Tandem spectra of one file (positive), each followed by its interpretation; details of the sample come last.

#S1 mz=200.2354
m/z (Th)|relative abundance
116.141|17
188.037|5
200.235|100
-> Best ion formula, uncertain: C13H30N+. A better scan would help confirm this. Observed at 9.8 min.
Peak formulas, by exact mass: 200.235 precursor; 116.141 C7H18N+ (loss of C6H12)

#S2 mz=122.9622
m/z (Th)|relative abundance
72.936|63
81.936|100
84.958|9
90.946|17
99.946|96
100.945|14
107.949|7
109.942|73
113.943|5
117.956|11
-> Likely inorganic or metal-containing ion. Observed at 12.4 min.

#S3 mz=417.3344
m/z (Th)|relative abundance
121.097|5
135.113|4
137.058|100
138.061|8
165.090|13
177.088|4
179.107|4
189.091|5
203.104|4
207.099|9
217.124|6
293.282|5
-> Best ion formula, uncertain: C27H45O3+. Observed at 7.1 min.
Peak formulas, by exact mass: 293.282 C20H37O+; 207.099 C12H15O3+; 203.104 C13H15O2+; 177.088 C11H13O2+; 165.090 C10H13O2+; 137.058 C8H9O2+

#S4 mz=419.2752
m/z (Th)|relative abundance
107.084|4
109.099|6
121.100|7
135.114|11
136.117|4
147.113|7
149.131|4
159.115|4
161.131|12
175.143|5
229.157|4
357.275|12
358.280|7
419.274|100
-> Best ion formula, uncertain: C23H40NaO5+. A better scan would help confirm this. Observed at 7.0 min.
Peak formulas, by exact mass: 419.274 precursor; 357.275 C22H38NaO2+ (loss of CH2O3); 229.157 C16H21O+; 161.131 C12H17+; 159.115 C12H15+; 149.131 C11H17+; 121.100 C9H13+; 109.099 C8H13+; 107.084 C8H11+

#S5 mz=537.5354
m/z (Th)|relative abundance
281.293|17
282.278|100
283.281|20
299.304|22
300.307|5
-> Tentatively N-[2-(hexadecanoylamino)ethyl]hexadecanamide, CCCCCCCCCCCCCCCC(=O)NCCNC(=O)CCCCCCCCCCCCCCC or a related isomer (C34H68N2O2, [M+H]+). Observed at 11.3 min.
Chance of each structure for C34H68N2O2 [M+H]+: 68% N-[2-(hexadecanoylamino)ethyl]hexadecanamide, CCCCCCCCCCCCCCCC(=O)NCCNC(=O)CCCCCCCCCCCCCCC; 32% not listed
Peak formulas, by exact mass: 299.304 C18H39N2O+; 282.278 C18H36NO+; 281.293 C18H37N2+

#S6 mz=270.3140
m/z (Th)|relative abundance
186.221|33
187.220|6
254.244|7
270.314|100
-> The ion is C18H40N+. A better scan would help confirm this. Observed at 11.2 min.

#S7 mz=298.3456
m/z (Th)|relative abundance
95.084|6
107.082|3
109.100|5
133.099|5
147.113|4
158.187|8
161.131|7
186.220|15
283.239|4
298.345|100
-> The ion is C20H44N+. Observed at 6.6 min.

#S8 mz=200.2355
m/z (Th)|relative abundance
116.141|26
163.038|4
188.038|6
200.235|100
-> The ion is C13H30N+. A better scan would help confirm this. Observed at 10.3 min.

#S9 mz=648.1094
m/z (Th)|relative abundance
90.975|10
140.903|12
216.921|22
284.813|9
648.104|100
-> Likely inorganic or metal-containing ion. A better scan would help confirm this. Observed at 10.2 min.

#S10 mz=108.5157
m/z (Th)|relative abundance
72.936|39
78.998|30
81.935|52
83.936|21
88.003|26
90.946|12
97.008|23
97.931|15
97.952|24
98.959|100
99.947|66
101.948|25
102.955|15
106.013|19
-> Likely inorganic or metal-containing ion. Observed at 12.2 min.

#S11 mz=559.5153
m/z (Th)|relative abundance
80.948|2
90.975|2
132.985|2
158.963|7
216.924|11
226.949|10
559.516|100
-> Likely inorganic or metal-containing ion. Observed at 11.9 min.

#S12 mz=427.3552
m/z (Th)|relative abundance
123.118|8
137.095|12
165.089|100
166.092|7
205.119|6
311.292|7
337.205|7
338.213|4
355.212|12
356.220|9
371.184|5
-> Best ion formula, uncertain: C29H47O2+. Observed at 7.2 min.
Chance of each structure for C29H46O2 [M+H]+: 44% CC(C)=CCCC(C)=CCCC(C)CCCC1(C)CCc2c(C)c(O)c(C)c(C)c2O1; 4% CC(C)=CCCC(C)=CCCC(C)=CCCC(C)CCc1c(C)c(O)c(C)c(C)c1O; 52% not listed
Peak formulas, by exact mass: 311.292 C20H39O2+; 205.119 C13H17O2+; 165.089 C10H13O2+; 137.095 C9H13O+

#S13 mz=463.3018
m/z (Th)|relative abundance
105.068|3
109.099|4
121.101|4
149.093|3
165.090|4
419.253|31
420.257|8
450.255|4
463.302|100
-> Best ion formula, uncertain: C25H44NaO6+. A better scan would help confirm this. Observed at 7.0 min.

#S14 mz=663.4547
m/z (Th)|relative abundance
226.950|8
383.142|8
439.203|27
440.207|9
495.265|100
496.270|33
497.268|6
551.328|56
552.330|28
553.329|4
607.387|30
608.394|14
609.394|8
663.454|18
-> The ion is C42H64O4P+. Observed at 10.9 min.

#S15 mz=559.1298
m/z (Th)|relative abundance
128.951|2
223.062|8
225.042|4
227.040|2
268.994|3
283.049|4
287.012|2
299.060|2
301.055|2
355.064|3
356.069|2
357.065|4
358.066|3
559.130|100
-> Likely siloxane background ion. A better scan would help confirm this. Observed at 8.2 min.

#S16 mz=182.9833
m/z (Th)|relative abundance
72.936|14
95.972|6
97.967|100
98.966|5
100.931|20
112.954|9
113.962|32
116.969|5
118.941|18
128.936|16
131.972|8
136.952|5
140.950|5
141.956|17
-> Likely inorganic or metal-containing ion. Observed at 12.4 min.

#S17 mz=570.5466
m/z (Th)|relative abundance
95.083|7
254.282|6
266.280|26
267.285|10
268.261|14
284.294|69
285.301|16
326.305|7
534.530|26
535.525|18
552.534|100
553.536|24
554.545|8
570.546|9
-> The ion is C35H72NO4+. Observed at 10.4 min.

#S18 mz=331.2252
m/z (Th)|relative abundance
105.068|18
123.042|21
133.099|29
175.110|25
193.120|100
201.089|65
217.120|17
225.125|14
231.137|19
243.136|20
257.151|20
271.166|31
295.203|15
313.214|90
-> Tentatively 11-Hydroxy-THC, CCCCCc1cc(O)c2c(c1)OC(C)(C)C1CCC(CO)=CC21 or a related isomer (C21H30O3, [M+H]+). Observed at 6.4 min.
Chance of each structure for C21H30O3 [M+H]+: 37% 11-Hydroxy-THC, CCCCCc1cc(O)c2c(c1)OC(C)(C)C1CCC(CO)=CC21; 18% 7-Hydroxycannabidiol, C=C(C)C1CCC(CO)=CC1c1c(O)cc(CCCCC)cc1O; 11% 8-Hydroxy-delta-9-THC, CCCCCc1cc(O)c2c(c1)OC(C)(C)C1CC(O)C(C)=CC21; 9% 6beta-hydroxycannabidiol, C=C(C)C1CC(O)C(C)=CC1c1c(O)cc(CCCCC)cc1O; 4% CCCCCc1cc(O)c2c(c1)OC(C)(C)C1CC=C(C)C(O)C21; 21% not listed
Peak formulas, by exact mass: 313.214 C21H29O2+ (loss of H2O); 295.203 C21H27O+ (loss of 2 H2O); 271.166 C18H23O2+ (loss of C3H8O); 257.151 C17H21O2+ (loss of C4H10O); 243.136 C16H19O2+ (loss of C5H12O); 231.137 C15H19O2+; 217.120 C14H17O2+; 201.089 C13H13O2+; 193.120 C12H17O2+; 175.110 C12H15O+; 133.099 C10H13+; 123.042 C7H7O2+; 105.068 C8H9+

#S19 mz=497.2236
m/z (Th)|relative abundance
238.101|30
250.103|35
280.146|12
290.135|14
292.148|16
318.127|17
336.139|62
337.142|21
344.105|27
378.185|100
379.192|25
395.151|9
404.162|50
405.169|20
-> Ion C31H30FN2O3+, likely [M+H]+ of C31H29FN2O3; structure open. Observed at 6.4 min.
Peak formulas, by exact mass: 378.185 C24H25FNO2+; 344.105 C22H15FNO2+; 336.139 C21H19FNO2+; 318.127 C21H17FNO+; 292.148 C20H19FN+; 280.146 C19H19FN+; 238.101 C16H13FN+

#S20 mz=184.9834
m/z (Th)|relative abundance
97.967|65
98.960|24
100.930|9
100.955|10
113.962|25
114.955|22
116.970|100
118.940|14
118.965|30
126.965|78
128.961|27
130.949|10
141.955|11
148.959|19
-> Likely inorganic or metal-containing ion. Observed at 12.3 min.

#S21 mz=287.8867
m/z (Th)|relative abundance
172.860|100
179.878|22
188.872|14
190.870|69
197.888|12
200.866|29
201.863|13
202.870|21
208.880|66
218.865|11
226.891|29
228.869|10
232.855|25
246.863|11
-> Likely inorganic or metal-containing ion. Observed at 12.4 min.

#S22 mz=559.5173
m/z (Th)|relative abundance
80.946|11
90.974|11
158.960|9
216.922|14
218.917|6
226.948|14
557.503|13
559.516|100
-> Likely inorganic or metal-containing ion. Observed at 11.0 min.

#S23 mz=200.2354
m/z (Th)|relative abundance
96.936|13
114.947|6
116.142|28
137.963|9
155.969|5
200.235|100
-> The ion is C13H30N+. A better scan would help confirm this. Observed at 12.2 min.

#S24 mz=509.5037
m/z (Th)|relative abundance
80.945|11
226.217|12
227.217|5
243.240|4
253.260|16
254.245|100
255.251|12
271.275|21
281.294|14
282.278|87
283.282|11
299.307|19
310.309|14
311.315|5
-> Tentatively N-[2-(tetradecanoylamino)ethyl]hexadecanamide, CCCCCCCCCCCCCCCC(=O)NCCNC(=O)CCCCCCCCCCCCC or a related isomer (C32H64N2O2, [M+H]+). Observed at 10.5 min.
Chance of each structure for C32H64N2O2 [M+H]+: 50% N-[2-(tetradecanoylamino)ethyl]hexadecanamide, CCCCCCCCCCCCCCCC(=O)NCCNC(=O)CCCCCCCCCCCCC; 50% not listed
Peak formulas, by exact mass: 310.309 C20H40NO+; 282.278 C18H36NO+; 281.294 C18H37N2+; 254.245 C16H32NO+; 253.260 C16H33N2+; 243.240 C14H31N2O+

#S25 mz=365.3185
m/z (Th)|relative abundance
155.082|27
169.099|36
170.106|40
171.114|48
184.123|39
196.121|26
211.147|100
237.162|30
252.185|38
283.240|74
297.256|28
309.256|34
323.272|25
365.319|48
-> Best ion formula, uncertain: C27H41+. Observed at 6.6 min.
Chance of each structure: 9% Cc1cc2c(c3c1C(C(C)CCCC(C)C)CC3)CCC1CC(O)CCC21C as [M+H-H2O]+; 5% Cc1c2c(cc3c1CCC1(C)C3CCC1C(C)CCCC(C)C)C=CCC2 as [M+H]+; 86% not listed
Peak formulas, by exact mass: 365.319 precursor; 323.272 C24H35+ (loss of C3H6); 309.256 C23H33+ (loss of C4H8); 297.256 C22H33+ (loss of C5H8); 283.240 C21H31+ (loss of C6H10); 237.162 C18H21+; 211.147 C16H19+; 171.114 C13H15+; 169.099 C13H13+

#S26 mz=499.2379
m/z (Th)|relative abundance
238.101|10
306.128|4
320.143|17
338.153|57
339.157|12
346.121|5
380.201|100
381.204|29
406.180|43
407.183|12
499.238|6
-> Tentatively CC(C)c1c(C(=O)Nc2ccccc2)c(-c2ccccc2)c(-c2ccc(F)cc2)n1CCCCC(=O)O (C31H31FN2O3, [M+H]+). Class: Pyrroles. A better scan would help confirm this. Observed at 6.5 min.
Chance of each structure for C31H31FN2O3 [M+H]+: 67% CC(C)c1c(C(=O)Nc2ccccc2)c(-c2ccccc2)c(-c2ccc(F)cc2)n1CCCCC(=O)O; 33% not listed
Peak formulas, by exact mass: 499.238 precursor; 380.201 C24H27FNO2+; 346.121 C22H17FNO2+; 338.153 C21H21FNO2+; 306.128 C20H17FNO+; 238.101 C16H13FN+

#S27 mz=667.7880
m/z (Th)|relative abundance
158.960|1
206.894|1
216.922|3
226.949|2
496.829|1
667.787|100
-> Likely inorganic or metal-containing ion. A better scan would help confirm this. Observed at 10.5 min.

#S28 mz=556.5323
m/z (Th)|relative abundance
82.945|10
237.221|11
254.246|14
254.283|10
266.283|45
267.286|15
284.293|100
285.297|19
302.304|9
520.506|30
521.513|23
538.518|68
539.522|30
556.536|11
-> Probably Cer 34:0;O3, C34H69NO4, as [M+H]+. Observed at 10.1 min.
Peak formulas, by exact mass: 538.518 C34H68NO3+ (loss of H2O); 520.506 C34H66NO2+ (loss of 2 H2O); 302.304 C18H40NO2+; 284.293 C18H38NO+; 266.283 C18H36N+; 254.283 C17H36N+; 254.246 C16H32NO+; 237.221 C16H29O+

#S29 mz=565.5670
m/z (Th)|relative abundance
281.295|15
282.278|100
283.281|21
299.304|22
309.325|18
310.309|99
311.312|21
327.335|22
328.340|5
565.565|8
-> [M+H]+ of C36H72N2O2; probably N-[2-(hexadecanoylamino)ethyl]octadecanamide, CCCCCCCCCCCCCCCCCC(=O)NCCNC(=O)CCCCCCCCCCCCCCC or a near isomer. Class: Fatty Acyls. Observed at 9.5 min.
Chance of each structure for C36H72N2O2 [M+H]+: 73% N-[2-(hexadecanoylamino)ethyl]octadecanamide, CCCCCCCCCCCCCCCCCC(=O)NCCNC(=O)CCCCCCCCCCCCCCC; 27% not listed
Peak formulas, by exact mass: 565.565 precursor; 327.335 C20H43N2O+; 310.309 C20H40NO+; 309.325 C20H41N2+; 299.304 C18H39N2O+; 282.278 C18H36NO+

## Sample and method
Organism: Homo sapiens
Mass spectrometer: maXis
Study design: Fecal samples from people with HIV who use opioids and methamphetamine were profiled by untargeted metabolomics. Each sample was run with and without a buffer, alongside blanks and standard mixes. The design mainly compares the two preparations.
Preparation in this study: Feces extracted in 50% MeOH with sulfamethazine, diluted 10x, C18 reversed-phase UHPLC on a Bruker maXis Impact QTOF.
Material: feces
Clinical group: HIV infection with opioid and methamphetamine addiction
Treatment: no buffer
Method: C18 RP-UHPLC, Bruker maXis Impact
Extract: 50% methanol
Data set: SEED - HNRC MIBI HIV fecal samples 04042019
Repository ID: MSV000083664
